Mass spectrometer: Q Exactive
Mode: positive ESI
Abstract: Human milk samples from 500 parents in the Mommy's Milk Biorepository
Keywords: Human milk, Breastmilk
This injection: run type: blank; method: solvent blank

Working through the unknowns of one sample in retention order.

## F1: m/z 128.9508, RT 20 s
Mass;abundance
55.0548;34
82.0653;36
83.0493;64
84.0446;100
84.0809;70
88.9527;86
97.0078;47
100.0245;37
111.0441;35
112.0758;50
No annotation.

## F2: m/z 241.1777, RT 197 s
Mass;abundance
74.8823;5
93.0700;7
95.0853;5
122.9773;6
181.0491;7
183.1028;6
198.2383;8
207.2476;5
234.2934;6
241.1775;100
Best ion formula, uncertain: C12H26NaO3+.

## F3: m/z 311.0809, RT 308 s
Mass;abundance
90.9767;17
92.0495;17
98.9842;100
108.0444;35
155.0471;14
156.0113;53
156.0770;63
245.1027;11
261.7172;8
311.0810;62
Composition C12H15N4O4S+; not identified further. Class: Benzene and substituted derivatives. Estimated probability 1.00.
Annotated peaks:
  92.0495 C6H6N+
  108.0444 C6H6NO+
  155.0471 C9H5N3+•
  156.0113 C6H6NO2S+
  156.0770 C6H10N3O2+
  245.1027 C12H13N4O2+
  311.0810 precursor

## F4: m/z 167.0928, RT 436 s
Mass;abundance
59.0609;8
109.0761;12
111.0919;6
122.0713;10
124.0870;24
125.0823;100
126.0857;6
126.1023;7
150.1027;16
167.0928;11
Likely formula C7H10N4O ([M+H]+, ion C7H11N4O+). Class: Organonitrogen compounds. Estimated probability 0.88.
Annotated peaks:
  59.0609 C2H7N2+
  109.0761 C6H9N2+
  111.0919 C6H11N2+
  122.0713 C6H8N3+
  124.0870 C6H10N3+
  125.0823 C5H9N4+
  167.0928 precursor
Possible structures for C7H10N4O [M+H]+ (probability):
  CC(=O)Nc1nc(C)nc(C)n1 (in silico) 9%
  CC(=O)Nc1nnc(C)c(C)n1 (in silico) 5%
  N-(4-amino-2-methylpyrimidin-5-yl)acetamide, CC(=O)Nc1cnc(C)nc1N 4%
  other 82%

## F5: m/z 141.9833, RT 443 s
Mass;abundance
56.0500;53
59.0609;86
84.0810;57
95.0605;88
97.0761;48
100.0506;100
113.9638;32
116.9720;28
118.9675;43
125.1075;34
No confident match or formula.
